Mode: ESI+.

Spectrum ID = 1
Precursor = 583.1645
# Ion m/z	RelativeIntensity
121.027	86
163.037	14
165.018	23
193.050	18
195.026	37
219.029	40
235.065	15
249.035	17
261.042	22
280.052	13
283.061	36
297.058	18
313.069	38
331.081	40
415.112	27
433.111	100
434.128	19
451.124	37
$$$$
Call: Tentative composition C26H31O15+. RT = 104 s.
Ranked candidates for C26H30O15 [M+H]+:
O=C(CC(=O)c1c(O)c(C2OCC(O)C(O)C2O)c(O)c(C2OC(CO)C(O)C(O)C2O)c1O)c1ccc(O)cc1, p=0.06
O=C1CC(c2ccc(O)c(O)c2)Oc2c1c(O)cc(O)c2C1OC(CO)C(O)C(O)C1OC1OCC(O)C(O)C1O, p=0.04
not listed, p=0.90
Peak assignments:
m/z 451.124 C21H23O11+
m/z 433.111 C21H21O10+
m/z 331.081 C17H15O7+
m/z 313.069 C17H13O6+
m/z 297.058 C13H13O8+
m/z 283.061 C16H11O5+
m/z 219.029 C11H7O5+
m/z 193.050 C10H9O4+
m/z 165.018 C8H5O4+
m/z 163.037 C9H7O3+
m/z 121.027 C7H5O2+

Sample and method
Species: Citrus sinensis
Acquired on: maXis 4G
This injection: material: leaf; extract: ethanol (100%)
Dataset: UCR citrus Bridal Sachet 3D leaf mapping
